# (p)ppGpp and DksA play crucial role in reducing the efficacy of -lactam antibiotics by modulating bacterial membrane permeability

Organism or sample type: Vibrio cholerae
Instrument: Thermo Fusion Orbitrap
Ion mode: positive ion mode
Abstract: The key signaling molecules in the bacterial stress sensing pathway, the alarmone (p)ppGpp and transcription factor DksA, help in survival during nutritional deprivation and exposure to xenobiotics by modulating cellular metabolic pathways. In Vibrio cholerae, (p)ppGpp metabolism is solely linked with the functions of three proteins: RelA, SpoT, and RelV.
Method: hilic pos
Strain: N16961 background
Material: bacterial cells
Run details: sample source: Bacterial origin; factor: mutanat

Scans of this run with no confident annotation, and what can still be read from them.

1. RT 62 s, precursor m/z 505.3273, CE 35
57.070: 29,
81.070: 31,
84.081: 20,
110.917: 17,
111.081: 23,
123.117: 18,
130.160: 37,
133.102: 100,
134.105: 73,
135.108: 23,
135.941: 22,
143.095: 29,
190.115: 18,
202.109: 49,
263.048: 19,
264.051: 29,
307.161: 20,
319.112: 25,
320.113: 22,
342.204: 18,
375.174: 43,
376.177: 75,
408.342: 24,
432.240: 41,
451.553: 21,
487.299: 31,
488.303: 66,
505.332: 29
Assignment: Ion formula probably C29H47NO4P+. The selected precursor is its M+1 isotope peak.

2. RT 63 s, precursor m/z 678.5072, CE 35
57.070: 10 (C4H9+),
67.055: 13 (C5H7+),
69.070: 10 (C5H9+),
71.086: 10 (C5H11+),
81.070: 17 (C6H9+),
83.086: 10 (C6H11+),
84.081: 7,
109.102: 11 (C8H13+),
121.101: 9 (C9H13+),
123.117: 14 (C9H15+),
310.370: 9,
326.946: 8,
351.002: 8,
521.459: 8 (C33H61O4+),
549.490: 100 (C35H65O4+),
637.307: 16
Assignment: Tentatively CCCCCCC=CCCCCCCCC(=O)OC(COC(=O)CCCCCCCCCCCCCCC)COP(=O)(O)OC or a related isomer (C36H69O8P, [M+NH4]+). Likely class: Glycerophospholipids.
Possible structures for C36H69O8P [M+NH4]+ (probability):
CCCCCCC=CCCCCCCCC(=O)OC(COC(=O)CCCCCCCCCCCCCCC)COP(=O)(O)OC: 0.63
not listed: 0.37

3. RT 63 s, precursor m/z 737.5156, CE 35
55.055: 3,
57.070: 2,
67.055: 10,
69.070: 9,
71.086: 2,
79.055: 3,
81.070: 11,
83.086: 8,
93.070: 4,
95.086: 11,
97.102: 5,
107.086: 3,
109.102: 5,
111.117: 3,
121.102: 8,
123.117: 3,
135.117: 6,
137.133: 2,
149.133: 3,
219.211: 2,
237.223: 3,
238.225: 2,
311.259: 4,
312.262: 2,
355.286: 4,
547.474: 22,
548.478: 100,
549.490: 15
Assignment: The ion is C38H75NO10P+. The selected precursor is its M+1 isotope peak.

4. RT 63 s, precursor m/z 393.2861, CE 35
57.070: 10 (C4H9+),
126.056: 2,
209.130: 7 (C11H17N2O2+),
218.130: 3,
219.114: 1,
275.177: 4 (C16H23N2O2+),
292.204: 5 (C16H26N3O2+),
293.188: 6 (C16H25N2O3+),
302.188: 11 (C19H26O3+•),
358.251: 1,
376.262: 100 (C21H34N3O3+),
377.265: 1
Assignment: [M+NH4]+ of C21H33N3O3; best candidate, uncertain: CC(C)(C)C(=O)Nc1cc(NC(=O)C(C)(C)C)cc(NC(=O)C(C)(C)C)c1. Likely class: Benzene and substituted derivatives.
Possible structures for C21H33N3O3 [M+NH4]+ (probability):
CC(C)(C)C(=O)Nc1cc(NC(=O)C(C)(C)C)cc(NC(=O)C(C)(C)C)c1: 0.65
N-[3,5-bis(2-methylbutanoylamino)phenyl]-2-methylbutanamide, CCC(C)C(=O)Nc1cc(NC(=O)C(C)CC)cc(NC(=O)C(C)CC)c1: 0.05
not listed: 0.30

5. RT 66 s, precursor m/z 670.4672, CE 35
119.086: 100 (C9H11+),
283.265: 4 (C18H35O2+),
309.180: 3,
357.876: 3,
385.295: 5,
414.504: 3,
456.341: 3,
645.916: 3,
653.444: 7 (C40H61O7+)
Assignment: Ion formula probably C40H64NO7+.

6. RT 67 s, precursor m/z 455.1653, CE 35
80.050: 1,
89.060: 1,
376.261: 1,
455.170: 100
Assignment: Ion formula probably C24H30KO6+. The selected precursor is its M+2 isotope peak.

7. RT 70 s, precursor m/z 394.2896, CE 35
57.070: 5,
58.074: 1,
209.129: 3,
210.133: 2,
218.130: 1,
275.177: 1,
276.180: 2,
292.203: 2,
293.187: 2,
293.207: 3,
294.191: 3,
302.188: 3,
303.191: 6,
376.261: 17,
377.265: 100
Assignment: Ion formula probably C21H37N4O3+. The selected precursor is its M+1 isotope peak.

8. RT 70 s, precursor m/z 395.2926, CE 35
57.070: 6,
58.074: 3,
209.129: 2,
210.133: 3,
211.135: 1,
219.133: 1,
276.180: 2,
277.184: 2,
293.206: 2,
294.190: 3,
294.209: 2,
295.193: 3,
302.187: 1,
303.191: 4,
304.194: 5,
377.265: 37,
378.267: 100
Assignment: Ion formula probably C21H37N4O3+. The selected precursor is its M+2 isotope peak.
